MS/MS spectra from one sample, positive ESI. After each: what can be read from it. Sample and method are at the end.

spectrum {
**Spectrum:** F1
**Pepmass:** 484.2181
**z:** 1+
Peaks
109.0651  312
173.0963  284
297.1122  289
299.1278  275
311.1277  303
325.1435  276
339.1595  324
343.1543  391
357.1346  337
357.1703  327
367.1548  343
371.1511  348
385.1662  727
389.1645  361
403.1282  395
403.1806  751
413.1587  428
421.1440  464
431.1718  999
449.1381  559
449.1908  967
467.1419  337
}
Ion C23H34NO10+, likely [M+NH4]+ of C23H30O10; structure open. Observed at 5.2 min.

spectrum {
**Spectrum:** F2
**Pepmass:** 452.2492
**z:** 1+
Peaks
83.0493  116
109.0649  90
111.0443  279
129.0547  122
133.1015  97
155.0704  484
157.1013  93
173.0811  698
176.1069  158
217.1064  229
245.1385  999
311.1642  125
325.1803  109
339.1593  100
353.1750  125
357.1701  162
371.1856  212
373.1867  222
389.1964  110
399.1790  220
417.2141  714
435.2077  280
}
By mass alone: 173.0811 C8H13O4+, 157.1013 C12H13+, 155.0704 C8H11O3+, 133.1015 C10H13+, 129.0547 C6H9O3+, 111.0443 C6H7O2+, 109.0649 C7H9O+, 83.0493 C5H7O+. Observed at 7.0 min.

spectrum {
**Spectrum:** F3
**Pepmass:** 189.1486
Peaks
75.0444  23
83.0857  21
91.0543  21
93.0700  21
97.0653  46 C6H9O+ (loss of C4H12O2)
105.0700  53 C8H9+ (loss of C2H12O3)
115.0755  999 C6H11O2+ (loss of C4H10O)
119.0856  67 C9H11+ (loss of CH10O3)
129.0701  38
131.0859  23
133.1014  70
143.0855  71
145.1010  75
147.0810  40
147.1167  54
161.0599  35
161.0965  104
161.1327  29
171.0814  53
171.1172  48
}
Ion C10H21O3+, likely [M+H]+ of C10H20O3; structure open. Observed at 7.6 min.

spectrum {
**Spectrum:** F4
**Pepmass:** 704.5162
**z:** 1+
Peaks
83.0856  34
85.1014  231 C6H13+
87.0442  149 C4H7O2+
89.0599  999 C4H9O2+
107.0705  24
109.0651  28
117.0911  111 C6H13O2+
119.0854  35
133.0860  544 C6H13O3+
141.1641  22
147.0801  21
149.0958  32
177.1125  139 C8H17O4+
199.1326  25
221.1374  32
273.2423  28
318.2415  24
552.9047  22
687.4885  35
687.8259  23
704.5186  38 C34H74NO13+ (precursor)
}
Tentatively CCCCCCCCCCOCCOCCOCCOCCOCCOCCOCCOCCOCCOCCOCCOCCO or a related isomer (C34H70O13, [M+NH4]+). Likely class: Organooxygen compounds. Observed at 10.3 min.
Structure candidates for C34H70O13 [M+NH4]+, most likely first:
CCCCCCCCCCOCCOCCOCCOCCOCCOCCOCCOCCOCCOCCOCCOCCO (0.53)
other (0.47)

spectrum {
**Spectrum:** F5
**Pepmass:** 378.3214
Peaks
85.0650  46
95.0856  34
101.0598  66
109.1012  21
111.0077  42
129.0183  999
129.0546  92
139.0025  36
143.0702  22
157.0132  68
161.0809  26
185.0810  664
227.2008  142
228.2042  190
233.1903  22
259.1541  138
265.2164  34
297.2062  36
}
Ion formula probably C20H44NO5+. This spectrum alone may not be enough to confirm it. Observed at 10.7 min.

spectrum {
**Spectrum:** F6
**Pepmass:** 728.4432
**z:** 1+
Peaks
81.0699  47 C6H9+
87.0442  195 C4H7O2+
89.0598  828 C4H9O2+
91.0542  76 C7H7+
93.0700  126 C7H9+
95.0491  51 C6H7O+
107.0859  49 C8H11+
121.0649  999 C8H9O+
121.1011  29
131.0702  45 C6H11O3+
133.0860  440 C6H13O3+
135.0799  50 C9H11O+
147.0807  87 C10H11O+
165.0913  349 C10H13O2+
167.9645  29
177.1122  113 C8H17O4+
191.1067  44 C12H15O2+
209.1169  87 C12H17O3+
266.1726  72
728.4338  36
}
[M+NH4]+ of C34H62O15; best candidate, uncertain: OCCOCCOCCOCCOCCOCCOCCOCCOCCOCCOCCOCCOCCOCCOc1ccccc1. Likely class: Phenol ethers. Observed at 7.5 min.
Structure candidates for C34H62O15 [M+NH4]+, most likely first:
OCCOCCOCCOCCOCCOCCOCCOCCOCCOCCOCCOCCOCCOCCOc1ccccc1 (0.64)
other (0.36)

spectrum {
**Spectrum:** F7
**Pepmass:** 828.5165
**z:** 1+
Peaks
87.0442  224 C4H7O2+
89.0599  999 C4H9O2+
117.0909  25
131.0704  55 C6H11O3+
133.0861  547 C6H13O3+
175.0968  26
177.1122  115 C8H17O4+
}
[M+NH4]+ of C36H74O19, probably OCCOCCOCCOCCOCCOCCOCCOCCOCCOCCOCCOCCOCCOCCOCCOCCOCCOCCO. Observed at 5.3 min.
Structure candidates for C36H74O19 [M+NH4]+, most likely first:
OCCOCCOCCOCCOCCOCCOCCOCCOCCOCCOCCOCCOCCOCCOCCOCCOCCOCCO (0.70)
other (0.30)

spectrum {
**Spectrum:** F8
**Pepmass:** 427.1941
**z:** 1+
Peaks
81.0702  13 C6H9+
85.0649  11 C5H9O+
95.0491  15 C6H7O+
95.0860  10
101.0599  254 C5H9O2+
102.0631  71
117.0912  10
119.0856  12 C9H11+
131.0854  10
135.0804  11 C9H11O+
149.0971  10
155.0705  37 C8H11O3+
157.1017  9
159.1169  10
161.0964  9
183.0628  32 C7H12NaO4+
187.0964  41 C9H15O4+
234.1125  39
241.1049  126 C10H18NaO5+ (loss of C9H14O4)
267.1204  64 C12H20NaO5+ (loss of C7H12O4)
391.2099  9
427.1945  999 C19H32NaO9+ (precursor)
}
Ion C19H32NaO9+, likely [M+Na]+ of C19H32O9; structure open. Observed at 8.2 min.

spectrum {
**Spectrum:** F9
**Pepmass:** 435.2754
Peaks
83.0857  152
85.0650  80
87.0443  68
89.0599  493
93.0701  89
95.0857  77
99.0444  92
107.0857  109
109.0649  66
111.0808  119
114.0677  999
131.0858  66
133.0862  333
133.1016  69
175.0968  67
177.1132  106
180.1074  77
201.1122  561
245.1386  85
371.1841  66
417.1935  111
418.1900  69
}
By mass alone: 133.1016 C10H13+, 133.0862 C6H13O3+, 131.0858 C10H11+, 111.0808 C7H11O+, 109.0649 C7H9O+, 107.0857 C8H11+, 99.0444 C5H7O2+, 95.0857 C7H11+, 93.0701 C7H9+, 89.0599 C4H9O2+, 87.0443 C4H7O2+, 85.0650 C5H9O+, 83.0857 C6H11+. Possible markers: 133.0862 (polyethylene glycol unit), 89.0599 (polyethylene glycol unit). Tentative formulas, best first: C25H39O6+ (score 0.28, explains 85%). Observed at 6.7 min.

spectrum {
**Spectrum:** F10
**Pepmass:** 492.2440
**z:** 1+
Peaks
89.0598  84 C4H9O2+
117.0698  24
133.0860  52 C6H13O3+
149.0234  103 C8H5O3+
178.0866  33
193.0497  729 C10H9O4+
237.0761  481 C12H13O5+
255.0856  31
281.1023  999
325.1296  22
457.1984  22
475.2112  25
}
Ion C22H38NO11+, likely [M+NH4]+ of C22H34O11; structure open. Observed at 5.9 min.

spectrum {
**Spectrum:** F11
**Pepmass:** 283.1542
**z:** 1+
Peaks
81.0702  184 C6H9+
95.0856  173 C7H11+ (loss of C8H12O5)
99.0441  999 C5H7O2+ (loss of C10H16O3)
107.0856  247 C8H11+ (loss of C7H12O5)
109.0648  225 C7H9O+ (loss of C8H14O4)
123.0804  208 C8H11O+ (loss of C7H12O4)
125.0962  604 C8H13O+ (loss of C7H10O4)
133.1014  180 C10H13+ (loss of C5H10O5)
137.0961  161 C9H13O+ (loss of C6H10O4)
145.1013  165 C11H13+ (loss of C4H10O5)
149.0964  240 C10H13O+ (loss of C5H10O4)
175.1121  224 C12H15O+ (loss of C3H8O4)
205.1224  403 C13H17O2+ (loss of C2H6O3)
205.1587  218 C14H21O+ (loss of CH2O4)
219.1744  446
223.1324  218 C13H19O3+ (loss of C2H4O2)
229.1588  200
233.1539  189
247.1696  307
265.1439  201 C15H21O4+ (loss of H2O)
265.1800  467
283.1529  306 C15H23O5+ (precursor)
}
Ion C15H23O5+, likely [M+H]+ of C15H22O5; structure open. Observed at 7.0 min.

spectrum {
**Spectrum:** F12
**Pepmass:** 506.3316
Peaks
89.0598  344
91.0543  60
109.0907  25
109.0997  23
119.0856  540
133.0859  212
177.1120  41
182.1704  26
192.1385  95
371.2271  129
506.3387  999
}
By mass alone: 133.0859 C6H13O3+, 119.0856 C9H11+, 91.0543 C7H7+, 89.0598 C4H9O2+. Possible markers: 133.0859 (polyethylene glycol unit), 89.0598 (polyethylene glycol unit). Tentative formulas, best first: C25H48NO9+ (score 0.24, explains 86%). Observed at 7.9 min.

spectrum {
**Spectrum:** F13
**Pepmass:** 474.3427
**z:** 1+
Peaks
81.0701  220 C6H9+
85.0651  140 C5H9O+
91.0544  206 C7H7+
93.0700  152 C7H9+
95.0856  303 C7H11+
107.0856  330 C8H11+
109.1013  272 C8H13+
111.1170  169 C8H15+
113.0599  154 C6H9O2+
119.0857  172 C9H11+
121.1015  278 C9H13+
123.1167  488 C9H15+
125.0963  149 C8H13O+
127.1116  211 C8H15O+
133.1014  326 C10H13+
151.1120  999 C10H15O+
165.1279  179 C11H17O+
191.1429  186 C13H19O+
199.1329  375 C11H19O3+
207.1383  143 C13H19O2+
229.1806  317 C13H25O3+
257.1757  257 C14H25O4+
}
Ion C25H48NO7+, likely [M+NH4]+ of C25H44O7; structure open. Observed at 11.0 min.

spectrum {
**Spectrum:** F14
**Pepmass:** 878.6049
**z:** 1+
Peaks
87.0440  56 C4H7O2+
89.0600  213 C4H9O2+
109.0651  23
114.9767  23
133.0857  114 C6H13O3+
227.1784  59
227.2008  999 C14H27O2+
341.9406  29
378.1194  27
455.1367  29
459.1034  26
}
[M+NH4]+ of C42H84O17; probably CCCCCCCCCCCC(=O)OCCOCCOCCOCCOCCOCCOCCOCCOCCOCCOCCOCCOCCOCCOCCO or a near isomer. Likely class: Fatty Acyls. Observed at 10.6 min.
Structure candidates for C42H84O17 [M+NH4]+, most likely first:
CCCCCCCCCCCC(=O)OCCOCCOCCOCCOCCOCCOCCOCCOCCOCCOCCOCCOCCOCCOCCO (0.73)
other (0.27)

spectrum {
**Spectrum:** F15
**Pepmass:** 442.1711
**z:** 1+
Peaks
255.1386  258 C17H19O2+ (loss of C3H9NO8)
269.1175  268 C17H17O3+ (loss of C3H11NO7)
283.1328  311 C18H19O3+ (loss of C2H9NO7)
287.1275  267 C17H19O4+ (loss of C3H9NO6)
301.1070  307 C17H17O5+ (loss of C3H11NO5)
301.1438  297 C18H21O4+ (loss of C2H7NO6)
315.1226  388 C18H19O5+ (loss of C2H9NO5)
315.1592  287 C19H23O4+ (loss of CH5NO6)
329.1388  329 C19H21O5+ (loss of CH7NO5)
333.1334  283 C18H21O6+ (loss of C2H7NO4)
343.1171  356 C19H19O6+ (loss of CH9NO4)
343.1541  543
361.1277  645 C19H21O7+ (loss of CH7NO3)
361.1655  505
371.1494  364
379.1346  400
389.1215  479
389.1601  822
407.1326  999
407.1722  677
425.1340  444
425.1848  300
}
Ion C20H28NO10+, likely [M+NH4]+ of C20H24O10; structure open. Observed at 5.0 min.

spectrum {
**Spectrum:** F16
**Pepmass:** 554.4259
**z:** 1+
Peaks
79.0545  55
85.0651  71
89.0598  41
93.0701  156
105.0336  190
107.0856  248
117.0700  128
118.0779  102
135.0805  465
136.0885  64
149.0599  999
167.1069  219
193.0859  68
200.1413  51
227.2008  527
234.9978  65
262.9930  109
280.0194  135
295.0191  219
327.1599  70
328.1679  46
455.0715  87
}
By mass alone: 167.1069 C10H15O2+, 135.0805 C9H11O+, 117.0700 C9H9+, 107.0856 C8H11+, 93.0701 C7H9+, 85.0651 C5H9O+, 79.0545 C6H7+. Tentative formulas, best first: C28H60NO9+ (score 0.27, explains 76%). Observed at 10.7 min.

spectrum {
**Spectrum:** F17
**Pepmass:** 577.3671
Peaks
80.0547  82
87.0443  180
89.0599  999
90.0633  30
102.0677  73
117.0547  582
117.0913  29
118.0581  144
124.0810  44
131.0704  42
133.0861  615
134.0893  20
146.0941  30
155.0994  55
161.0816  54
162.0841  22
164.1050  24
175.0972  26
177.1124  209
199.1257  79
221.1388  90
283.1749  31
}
By mass alone: 133.0861 C6H13O3+, 117.0547 C5H9O3+, 89.0599 C4H9O2+, 87.0443 C4H7O2+. Possible markers: 133.0861 (polyethylene glycol unit), 89.0599 (polyethylene glycol unit). Observed at 5.8 min.

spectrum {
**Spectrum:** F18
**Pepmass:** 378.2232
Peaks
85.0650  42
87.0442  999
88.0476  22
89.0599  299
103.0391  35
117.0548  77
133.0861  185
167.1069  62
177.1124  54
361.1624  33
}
By mass alone: 167.1069 C10H15O2+, 133.0861 C6H13O3+, 117.0548 C5H9O3+, 89.0599 C4H9O2+, 87.0442 C4H7O2+. Possible markers: 133.0861 (polyethylene glycol unit), 89.0599 (polyethylene glycol unit). Tentative formulas, best first: C16H32N3O7+ (score 0.25, explains 83%). Observed at 5.7 min.

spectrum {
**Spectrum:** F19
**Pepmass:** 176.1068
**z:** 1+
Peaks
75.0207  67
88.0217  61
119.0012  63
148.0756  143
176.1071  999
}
Ion formula probably C11H14NO+. Observed at 7.9 min.

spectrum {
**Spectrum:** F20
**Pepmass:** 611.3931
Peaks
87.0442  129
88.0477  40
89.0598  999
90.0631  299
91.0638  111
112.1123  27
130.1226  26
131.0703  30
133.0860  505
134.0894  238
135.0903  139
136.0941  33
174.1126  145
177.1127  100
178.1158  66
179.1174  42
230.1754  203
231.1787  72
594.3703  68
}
By mass alone: 174.1126 C8H16NO3+, 133.0860 C6H13O3+, 89.0598 C4H9O2+, 87.0442 C4H7O2+. Possible markers: 133.0860 (polyethylene glycol unit), 89.0598 (polyethylene glycol unit). Observed at 4.7 min.

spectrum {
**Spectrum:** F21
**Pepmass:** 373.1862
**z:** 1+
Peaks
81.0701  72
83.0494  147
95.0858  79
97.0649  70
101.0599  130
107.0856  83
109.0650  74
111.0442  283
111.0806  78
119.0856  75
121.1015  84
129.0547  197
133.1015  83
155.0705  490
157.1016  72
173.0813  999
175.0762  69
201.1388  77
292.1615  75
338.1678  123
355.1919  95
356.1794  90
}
Tentative formulas, best first: C18H29O8+ (score 0.73, explains 80%). Under C18H29O8+: assigned ions: 175.0762 C11H11O2+, 173.0813 C8H13O4+, 157.1016 C12H13+, 155.0705 C8H11O3+, 133.1015 C10H13+, 129.0547 C6H9O3+, 121.1015 C9H13+, 119.0856 C9H11+, 111.0806 C7H11O+, 111.0442 C6H7O2+, 109.0650 C7H9O+, 107.0856 C8H11+, 101.0599 C5H9O2+, 97.0649 C6H9O+, 95.0858 C7H11+, 83.0494 C5H7O+, 81.0701 C6H9+. Observed at 6.8 min.

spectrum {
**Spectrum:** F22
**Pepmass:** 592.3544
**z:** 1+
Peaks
87.0442  68 C4H7O2+
89.0598  413 C4H9O2+
117.0547  999 C5H9O3+
131.0705  23
133.0860  300 C6H13O3+
161.0810  89 C7H13O4+
177.1124  72 C8H17O4+
575.3286  21
}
[M+NH4]+ of C25H50O14, probably COC(=O)COCCOCCOCCOCCOCCOCCOCCOCCOCCOCCOCCO. Likely class: Carboxylic acids and derivatives. Observed at 5.2 min.
Structure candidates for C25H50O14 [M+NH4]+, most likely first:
COC(=O)COCCOCCOCCOCCOCCOCCOCCOCCOCCOCCOCCO (0.74)
other (0.26)

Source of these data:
Source given for the study: environmental samples
Mass spectrometer: Q Exactive
Run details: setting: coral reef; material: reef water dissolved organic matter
Dataset: Moorea2021 Diel PearlJam Recharge
Tags: Coral reefs, DOM
